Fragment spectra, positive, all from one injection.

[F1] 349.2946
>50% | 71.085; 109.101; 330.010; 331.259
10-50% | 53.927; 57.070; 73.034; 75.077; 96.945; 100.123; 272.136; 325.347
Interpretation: The ion is C19H41O5+. This scan alone may not settle the call. It comes off at 587 s.

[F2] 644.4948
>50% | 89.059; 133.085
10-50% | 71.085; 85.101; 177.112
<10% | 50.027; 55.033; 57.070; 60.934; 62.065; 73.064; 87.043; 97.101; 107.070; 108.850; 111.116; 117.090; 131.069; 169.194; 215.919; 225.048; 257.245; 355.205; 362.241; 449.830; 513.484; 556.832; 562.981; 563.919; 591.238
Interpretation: Tentatively CCCCCCCCCCCCOCCOCCOCCOCCOCCOCCOCCOCCOCCOCCO or a related isomer (C32H66O11, [M+NH4]+). Likely class: Organooxygen compounds. Estimated probability 0.52. It comes off at 605 s.
Fragment ions: 57.070: C4H9+; 71.085: C5H11+; 73.064: C4H9O+; 85.101: C6H13+; 87.043: C4H7O2+; 89.059: C4H9O2+; 97.101: C7H13+; 107.070: C4H11O3+; 111.116: C8H15+; 117.090: C6H13O2+; 131.069: C6H11O3+; 133.085: C6H13O3+; 177.112: C8H17O4+
Chance of each structure for C32H66O11 [M+NH4]+: CCCCCCCCCCCCOCCOCCOCCOCCOCCOCCOCCOCCOCCOCCO, p=52%; not listed, p=48%

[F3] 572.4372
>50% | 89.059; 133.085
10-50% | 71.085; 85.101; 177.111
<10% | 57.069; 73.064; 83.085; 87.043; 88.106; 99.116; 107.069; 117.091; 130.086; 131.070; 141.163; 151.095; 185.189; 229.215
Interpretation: Tentatively CCCCCCCCCCOCCOCCOCCOCCOCCOCCOCCOCCOCCO or a related isomer (C28H58O10, [M+NH4]+). Likely class: Organooxygen compounds. Estimated probability 0.53. It comes off at 565 s.
Fragment ions: 57.069: C4H9+; 71.085: C5H11+; 73.064: C4H9O+; 83.085: C6H11+; 85.101: C6H13+; 87.043: C4H7O2+; 89.059: C4H9O2+; 107.069: C4H11O3+; 117.091: C6H13O2+; 133.085: C6H13O3+; 141.163: C10H21+; 177.111: C8H17O4+; 229.215: C14H29O2+
Chance of each structure for C28H58O10 [M+NH4]+: CCCCCCCCCCOCCOCCOCCOCCOCCOCCOCCOCCOCCO, p=53%; CC(C)CCCCCCCOCCOCCOCCOCCOCCOCCOCCOCCOCCO, p=4%; not listed, p=43%

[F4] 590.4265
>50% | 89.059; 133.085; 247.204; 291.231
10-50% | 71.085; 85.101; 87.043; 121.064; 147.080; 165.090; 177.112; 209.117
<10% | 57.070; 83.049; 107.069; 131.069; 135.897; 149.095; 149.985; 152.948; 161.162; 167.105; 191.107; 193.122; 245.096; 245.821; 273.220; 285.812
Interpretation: Tentatively CCCCCCCCCc1ccc(OCCOCCOCCOCCOCCOCCOCCOCCO)cc1 or a related isomer (C31H56O9, [M+NH4]+). Likely class: Phenol ethers. Estimated probability 0.52. It comes off at 593 s.
Fragment ions: 71.085: C5H11+; 85.101: C6H13+; 87.043: C4H7O2+; 107.069: C4H11O3+; 121.064: C8H9O+; 131.069: C6H11O3+; 147.080: C10H11O+; 149.095: C10H13O+; 165.090: C10H13O2+; 193.122: C12H17O2+; 209.117: C12H17O3+; 247.204: C17H27O+; 273.220: C19H29O+; 291.231: C19H31O2+
Chance of each structure for C31H56O9 [M+NH4]+: CCCCCCCCCc1ccc(OCCOCCOCCOCCOCCOCCOCCOCCO)cc1, p=30%; CCCCCCC(C)(C)c1ccc(OCCOCCOCCOCCOCCOCCOCCOCCO)cc1, p=20%; not listed, p=50%

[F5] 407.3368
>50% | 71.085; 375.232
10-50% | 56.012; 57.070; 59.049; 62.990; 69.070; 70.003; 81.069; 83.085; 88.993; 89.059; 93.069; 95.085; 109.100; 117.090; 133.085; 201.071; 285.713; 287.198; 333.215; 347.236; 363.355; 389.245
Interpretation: Ion formula probably C22H47O6+. Estimated probability 0.65. It comes off at 605 s.
Fragment ions: 57.070: C4H9+; 59.049: C3H7O+; 69.070: C5H9+; 71.085: C5H11+; 81.069: C6H9+; 83.085: C6H11+; 93.069: C7H9+; 95.085: C7H11+; 109.100: C8H13+; 117.090: C6H13O2+

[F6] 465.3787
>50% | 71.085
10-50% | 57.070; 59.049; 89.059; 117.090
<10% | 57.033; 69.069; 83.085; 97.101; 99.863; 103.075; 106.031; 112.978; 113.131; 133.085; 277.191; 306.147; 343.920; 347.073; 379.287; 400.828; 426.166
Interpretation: Ion C25H53O7+, likely [M+H]+ of C25H52O7; structure open. Likely class: Organooxygen compounds. Estimated probability 0.87. It comes off at 619 s.
Fragment ions: 57.070: C4H9+; 59.049: C3H7O+; 69.069: C5H9+; 71.085: C5H11+; 83.085: C6H11+; 97.101: C7H13+; 103.075: C5H11O2+; 113.131: C8H17+; 117.090: C6H13O2+

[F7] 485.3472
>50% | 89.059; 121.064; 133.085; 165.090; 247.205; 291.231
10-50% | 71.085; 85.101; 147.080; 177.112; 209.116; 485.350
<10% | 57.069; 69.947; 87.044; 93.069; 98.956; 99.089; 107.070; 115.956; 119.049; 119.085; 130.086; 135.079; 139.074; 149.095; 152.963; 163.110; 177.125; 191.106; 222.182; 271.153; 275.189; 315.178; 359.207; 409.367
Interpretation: Tentatively CCCCCCCCCc1ccc(OCCOCCOCCOCCOCCOCCO)cc1 or a related isomer (C27H48O7, [M+H]+). Likely class: Benzene and substituted derivatives. Estimated probability 0.51. It comes off at 595 s.
Fragment ions: 57.069: C4H9+; 71.085: C5H11+; 85.101: C6H13+; 87.044: C4H7O2+; 107.070: C4H11O3+; 121.064: C8H9O+; 147.080: C10H11O+; 149.095: C10H13O+; 163.110: C11H15O+; 165.090: C10H13O2+; 209.116: C12H17O3+; 247.205: C17H27O+; 291.231: C19H31O2+; 485.350: C27H49O7+ precursor
Chance of each structure for C27H48O7 [M+H]+: CCCCCCCCCc1ccc(OCCOCCOCCOCCOCCOCCO)cc1, p=12%; CCCCCCC(C)(C)c1ccc(OCCOCCOCCOCCOCCOCCO)cc1, p=12%; not listed, p=76%

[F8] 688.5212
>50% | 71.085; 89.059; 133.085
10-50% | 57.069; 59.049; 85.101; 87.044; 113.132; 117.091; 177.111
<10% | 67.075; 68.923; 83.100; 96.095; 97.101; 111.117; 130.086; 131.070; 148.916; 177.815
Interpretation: Tentatively CCCCCCCCCCCCOCCOCCOCCOCCOCCOCCOCCOCCOCCOCCOCCO or a related isomer (C34H70O12, [M+NH4]+). Likely class: Organooxygen compounds. Estimated probability 0.55. It comes off at 597 s.
Fragment ions: 57.069: C4H9+; 59.049: C3H7O+; 71.085: C5H11+; 85.101: C6H13+; 87.044: C4H7O2+; 89.059: C4H9O2+; 97.101: C7H13+; 111.117: C8H15+; 113.132: C8H17+; 117.091: C6H13O2+; 131.070: C6H11O3+; 133.085: C6H13O3+; 177.111: C8H17O4+
Chance of each structure for C34H70O12 [M+NH4]+: CCCCCCCCCCCCOCCOCCOCCOCCOCCOCCOCCOCCOCCOCCOCCO, p=55%; not listed, p=45%

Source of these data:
Source given for the study: environmental samples
Instrument: LTQ Orbitrap Elite
Method: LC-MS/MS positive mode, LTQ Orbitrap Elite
Setting: river water (Tijuana River)
Material: seawater or river water
Latitude and longitude as deposited: 32.55 N, 117.08 W
Extract: PPL solid-phase extraction
Site: Tijuana River
Title: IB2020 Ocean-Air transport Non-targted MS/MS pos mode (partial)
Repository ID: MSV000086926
